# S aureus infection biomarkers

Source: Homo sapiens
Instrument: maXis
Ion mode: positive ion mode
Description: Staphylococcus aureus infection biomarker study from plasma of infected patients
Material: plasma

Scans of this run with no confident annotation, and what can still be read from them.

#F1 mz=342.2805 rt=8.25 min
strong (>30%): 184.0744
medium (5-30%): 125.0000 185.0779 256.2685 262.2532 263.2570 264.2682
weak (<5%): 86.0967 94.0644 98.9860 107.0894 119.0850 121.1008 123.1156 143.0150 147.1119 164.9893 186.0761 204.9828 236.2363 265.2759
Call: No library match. Formula candidates: C23H36NO+, score 0.71. Top candidate: [M+H]+ of C23H35NO. Under C23H36NO+: main product ions: 262.2532 C18H32N+, 86.0967 C5H12N+.

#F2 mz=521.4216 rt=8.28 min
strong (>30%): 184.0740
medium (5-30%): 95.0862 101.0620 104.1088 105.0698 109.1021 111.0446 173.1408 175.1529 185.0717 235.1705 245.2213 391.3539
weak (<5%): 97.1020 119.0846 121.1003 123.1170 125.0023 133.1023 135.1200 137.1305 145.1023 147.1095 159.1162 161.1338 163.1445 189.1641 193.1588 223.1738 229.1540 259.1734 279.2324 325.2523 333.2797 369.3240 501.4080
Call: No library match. No confident formula. Fragments with one fitting formula: 109.1021 C8H13+, 104.1088 C5H14NO+, 95.0862 C7H11+.

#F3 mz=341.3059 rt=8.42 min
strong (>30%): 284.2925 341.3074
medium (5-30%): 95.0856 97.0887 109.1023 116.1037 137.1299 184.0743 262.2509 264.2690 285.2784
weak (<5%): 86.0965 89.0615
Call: Tentative composition C21H41O3+. The call may need more than this one scan. Much of the strong signal is not assigned to this ion.

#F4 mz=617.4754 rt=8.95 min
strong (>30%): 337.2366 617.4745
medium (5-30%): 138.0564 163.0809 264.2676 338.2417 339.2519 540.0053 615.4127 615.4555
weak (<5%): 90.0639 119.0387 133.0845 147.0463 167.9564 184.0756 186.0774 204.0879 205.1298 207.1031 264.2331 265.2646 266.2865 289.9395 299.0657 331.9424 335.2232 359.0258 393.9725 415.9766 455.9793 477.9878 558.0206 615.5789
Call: Likely formula C36H66O6 ([M+Na]+, ion C36H66NaO6+). A better scan would help confirm this. Estimated probability 0.78.
Peak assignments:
- 207.1031 C12H15O3+
- 617.4745 precursor

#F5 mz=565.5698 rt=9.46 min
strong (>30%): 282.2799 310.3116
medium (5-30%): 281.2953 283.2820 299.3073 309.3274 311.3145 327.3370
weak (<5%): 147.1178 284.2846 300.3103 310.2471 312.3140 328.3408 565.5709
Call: [M+H]+ of C36H72N2O2; probably N-[2-(hexadecanoylamino)ethyl]octadecanamide, CCCCCCCCCCCCCCCCCC(=O)NCCNC(=O)CCCCCCCCCCCCCCC or a near isomer. Estimated probability 0.73.
Peak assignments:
- 281.2953 C18H37N2+
- 282.2799 C18H36NO+
- 299.3073 C18H39N2O+
- 309.3274 C20H41N2+
- 310.3116 C20H40NO+
- 327.3370 C20H43N2O+
- 565.5709 precursor
Candidates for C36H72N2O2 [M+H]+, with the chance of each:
- 0.73 N-[2-(hexadecanoylamino)ethyl]octadecanamide, CCCCCCCCCCCCCCCCCC(=O)NCCNC(=O)CCCCCCCCCCCCCCC
- 0.27 something else

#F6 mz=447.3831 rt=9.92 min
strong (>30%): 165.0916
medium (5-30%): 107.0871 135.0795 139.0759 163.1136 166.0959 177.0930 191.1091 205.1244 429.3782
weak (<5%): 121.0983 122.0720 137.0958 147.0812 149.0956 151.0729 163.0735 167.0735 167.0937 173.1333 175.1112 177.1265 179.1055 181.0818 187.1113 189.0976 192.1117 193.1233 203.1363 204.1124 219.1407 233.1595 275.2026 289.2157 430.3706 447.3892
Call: Likely formula C29H50O3 ([M+H]+, ion C29H51O3+). Estimated probability 0.84.
Peak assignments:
- 107.0871 C8H11+
- 135.0795 C9H11O+
- 139.0759 C8H11O2+
- 149.0956 C10H13O+
- 163.1136 C11H15O+
- 165.0916 C10H13O2+
- 177.0930 C11H13O2+
- 191.1091 C12H15O2+
- 205.1244 C13H17O2+
- 219.1407 C14H19O2+
- 447.3892 precursor
Candidates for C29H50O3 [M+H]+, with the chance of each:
- 0.50 Tocopherylquinone, CC1=C(C)C(=O)C(CCC(C)(O)CCCC(C)CCCC(C)CCCC(C)C)=C(C)C1=O
- 0.06 CC1=C(C)C(=O)C2(CCC(C)CCCC(C)CCCC(C)CCCC(C)C)OC2(C)C1=O
- 0.06 CC1=C(C)C2=C(CCC(C)(CCCC(C)CCCC(C)CCCC(C)C)O2)C(C)(O)C1=O
- 0.05 Cc1c(O)c(C)c2c(c1CO)OC(C)(CCCC(C)CCCC(C)CCCC(C)C)CC2
- 0.04 CC1=C(C)C(C)(O)C(=O)C2=C1OC(C)(CCCC(C)CCCC(C)CCCC(C)C)CC2
- 0.29 something else

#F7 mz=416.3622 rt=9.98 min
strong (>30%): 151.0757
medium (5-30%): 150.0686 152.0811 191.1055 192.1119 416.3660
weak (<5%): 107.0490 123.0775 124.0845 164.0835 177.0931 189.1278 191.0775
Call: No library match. Formula candidates: C26H46N3O+, score 0.37.

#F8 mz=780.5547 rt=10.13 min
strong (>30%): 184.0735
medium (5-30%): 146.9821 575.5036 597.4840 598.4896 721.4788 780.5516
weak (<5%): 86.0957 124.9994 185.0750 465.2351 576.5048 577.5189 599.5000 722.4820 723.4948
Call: Tentative composition C42H80NNaO8P+. Estimated probability 0.62.
Peak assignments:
- 146.9821 C2H5NaO4P+
- 721.4788 C39H71NaO8P+ (C3H9N lost)
- 780.5516 precursor

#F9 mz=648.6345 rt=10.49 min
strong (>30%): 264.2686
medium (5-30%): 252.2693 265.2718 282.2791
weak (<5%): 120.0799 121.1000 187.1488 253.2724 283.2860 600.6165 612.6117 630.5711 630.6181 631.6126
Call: Tentatively the lipid Cer 42:2;O2 (C42H81NO3, [M+H]+). Estimated probability 0.61.
Peak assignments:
- 252.2693 C17H34N+
- 264.2686 C18H34N+
- 282.2791 C18H36NO+

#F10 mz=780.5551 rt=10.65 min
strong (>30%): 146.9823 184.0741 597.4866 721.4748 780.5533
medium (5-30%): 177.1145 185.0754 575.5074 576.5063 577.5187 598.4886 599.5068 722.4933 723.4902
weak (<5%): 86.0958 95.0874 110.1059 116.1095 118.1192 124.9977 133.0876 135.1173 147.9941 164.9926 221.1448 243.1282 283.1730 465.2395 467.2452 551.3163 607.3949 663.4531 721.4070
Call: Tentative composition C42H80NNaO8P+. Estimated probability 0.62.
Peak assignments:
- 86.0958 C5H12N+
- 146.9823 C2H5NaO4P+
- 551.3163 C28H49NaO7P+
- 721.4748 C39H71NaO8P+ (C3H9N lost)
- 723.4902 C39H73NaO8P+ (C3H7N lost)
- 780.5533 precursor

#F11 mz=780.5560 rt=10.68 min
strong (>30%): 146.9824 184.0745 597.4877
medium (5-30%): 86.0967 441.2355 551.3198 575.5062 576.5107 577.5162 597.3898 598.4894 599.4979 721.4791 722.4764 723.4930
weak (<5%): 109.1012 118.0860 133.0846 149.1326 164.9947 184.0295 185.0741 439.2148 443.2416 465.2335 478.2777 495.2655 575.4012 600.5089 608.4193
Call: Tentative composition C42H80NNaO8P+. Estimated probability 0.62.
Peak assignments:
- 86.0967 C5H12N+
- 109.1012 C8H13+
- 118.0860 C5H12NO2+
- 146.9824 C2H5NaO4P+
- 441.2355 C21H39NaO6P+
- 721.4791 C39H71NaO8P+ (C3H9N lost)
- 722.4764 C38H70NNaO8P+ (C4H10 lost)
- 723.4930 C39H73NaO8P+ (C3H7N lost)

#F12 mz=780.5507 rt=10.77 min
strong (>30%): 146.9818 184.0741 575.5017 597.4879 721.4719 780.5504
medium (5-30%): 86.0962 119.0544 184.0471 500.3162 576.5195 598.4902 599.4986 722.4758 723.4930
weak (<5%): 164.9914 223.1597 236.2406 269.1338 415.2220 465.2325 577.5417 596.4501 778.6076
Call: Tentative composition C42H80NNaO8P+. Estimated probability 0.62.
Peak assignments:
- 86.0962 C5H12N+
- 146.9818 C2H5NaO4P+
- 164.9914 C2H7NaO5P+
- 269.1338 C21H17+
- 723.4930 C39H73NaO8P+ (C3H7N lost)
- 780.5504 precursor

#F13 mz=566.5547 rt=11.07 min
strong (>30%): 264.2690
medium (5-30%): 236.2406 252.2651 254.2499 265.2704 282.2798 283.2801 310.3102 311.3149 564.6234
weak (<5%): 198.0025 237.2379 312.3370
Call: Tentatively the lipid Cer 36:1;O2 (C36H71NO3, [M+H]+). Estimated probability 0.64.
Peak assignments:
- 254.2499 C16H32NO+
- 264.2690 C18H34N+
- 282.2798 C18H36NO+
- 310.3102 C20H40NO+

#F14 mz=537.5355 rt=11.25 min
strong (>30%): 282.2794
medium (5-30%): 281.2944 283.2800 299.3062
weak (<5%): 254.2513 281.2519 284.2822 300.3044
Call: Tentatively N-[2-(hexadecanoylamino)ethyl]hexadecanamide, CCCCCCCCCCCCCCCC(=O)NCCNC(=O)CCCCCCCCCCCCCCC or a related isomer (C34H68N2O2, [M+H]+). Estimated probability 0.68.
Peak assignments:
- 281.2944 C18H37N2+
- 282.2794 C18H36NO+
- 299.3062 C18H39N2O+
Candidates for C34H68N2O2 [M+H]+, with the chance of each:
- 0.68 N-[2-(hexadecanoylamino)ethyl]hexadecanamide, CCCCCCCCCCCCCCCC(=O)NCCNC(=O)CCCCCCCCCCCCCCC
- 0.32 something else

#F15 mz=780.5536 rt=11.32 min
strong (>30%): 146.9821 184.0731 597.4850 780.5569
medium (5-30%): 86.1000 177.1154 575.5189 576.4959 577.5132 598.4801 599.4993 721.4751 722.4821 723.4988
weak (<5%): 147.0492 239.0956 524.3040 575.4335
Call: Tentative composition C44H79NO8P+. Estimated probability 0.58.
Peak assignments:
- 184.0731 C5H15NO4P+
- 721.4751 C41H70O8P+ (C3H9N lost)
- 722.4821 C40H69NO8P+ (C4H10 lost)
- 723.4988 C41H72O8P+ (C3H7N lost)
- 780.5569 precursor

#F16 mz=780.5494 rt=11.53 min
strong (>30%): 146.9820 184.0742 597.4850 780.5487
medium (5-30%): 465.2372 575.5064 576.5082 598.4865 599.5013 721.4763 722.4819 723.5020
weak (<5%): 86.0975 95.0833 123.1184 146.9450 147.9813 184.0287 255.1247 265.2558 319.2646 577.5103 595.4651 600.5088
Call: Tentatively the lipid PC 34:2 (C42H80NO8P, [M+Na]+). Estimated probability 0.60.
Peak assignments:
- 86.0975 C5H12N+
- 146.9820 C2H5NaO4P+
- 147.9813 C3H3NO4P+
- 465.2372 C23H39NaO6P+
- 721.4763 C39H71NaO8P+ (C3H9N lost)
- 722.4819 C38H70NNaO8P+ (C4H10 lost)
- 723.5020 C39H73NaO8P+ (C3H7N lost)
- 780.5487 precursor
